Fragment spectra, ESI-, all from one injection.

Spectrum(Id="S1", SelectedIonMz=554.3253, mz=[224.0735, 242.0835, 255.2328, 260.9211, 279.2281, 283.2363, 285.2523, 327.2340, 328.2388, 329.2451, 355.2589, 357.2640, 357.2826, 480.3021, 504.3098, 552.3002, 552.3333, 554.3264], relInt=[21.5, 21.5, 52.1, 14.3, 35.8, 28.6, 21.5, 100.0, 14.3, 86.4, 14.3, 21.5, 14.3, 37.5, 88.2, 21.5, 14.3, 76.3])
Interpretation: Tentatively the lipid LPE 22:2 (C27H52NO7P, [M+Na-2H]-). This ion alone may not settle the call. tR 3.1 min.
Peak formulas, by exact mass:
- 554.3264: C27H50NNaO7P- precursor
- 357.2826: C24H37O2-
- 329.2451: C20H34NaO2-
- 279.2281: C16H32NaO2-
- 255.2328: C16H31O2-
- 242.0835: C14H12NO3-

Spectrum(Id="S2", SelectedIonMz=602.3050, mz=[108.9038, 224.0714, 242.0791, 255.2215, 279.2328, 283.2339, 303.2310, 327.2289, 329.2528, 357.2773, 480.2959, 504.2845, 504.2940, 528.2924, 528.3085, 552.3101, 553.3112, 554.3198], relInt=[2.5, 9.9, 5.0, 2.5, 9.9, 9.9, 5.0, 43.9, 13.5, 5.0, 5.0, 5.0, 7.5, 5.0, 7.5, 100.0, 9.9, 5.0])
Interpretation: Tentative composition C30H50ClNO7P-. A better scan would help confirm this. tR 3.1 min.

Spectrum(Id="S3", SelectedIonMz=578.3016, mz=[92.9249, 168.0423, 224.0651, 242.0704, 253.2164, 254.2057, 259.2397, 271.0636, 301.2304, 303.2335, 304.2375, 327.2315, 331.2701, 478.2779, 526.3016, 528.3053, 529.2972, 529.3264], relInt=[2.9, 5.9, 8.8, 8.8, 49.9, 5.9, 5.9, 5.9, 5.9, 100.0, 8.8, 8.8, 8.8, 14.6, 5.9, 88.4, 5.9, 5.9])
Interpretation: Tentative composition C28H50ClNO7P-. A better scan would help confirm this. tR 3.1 min.
Peak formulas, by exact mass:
- 529.3264: C28H50O7P- loss of ClN
- 327.2315: C15H36O5P-
- 303.2335: C20H31O2-
- 253.2164: C16H29O2-
- 242.0704: C8H18ClNO3P-

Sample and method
Source: Homo sapiens
Acquired on: ABI Sciex 6600 TripleTOF
This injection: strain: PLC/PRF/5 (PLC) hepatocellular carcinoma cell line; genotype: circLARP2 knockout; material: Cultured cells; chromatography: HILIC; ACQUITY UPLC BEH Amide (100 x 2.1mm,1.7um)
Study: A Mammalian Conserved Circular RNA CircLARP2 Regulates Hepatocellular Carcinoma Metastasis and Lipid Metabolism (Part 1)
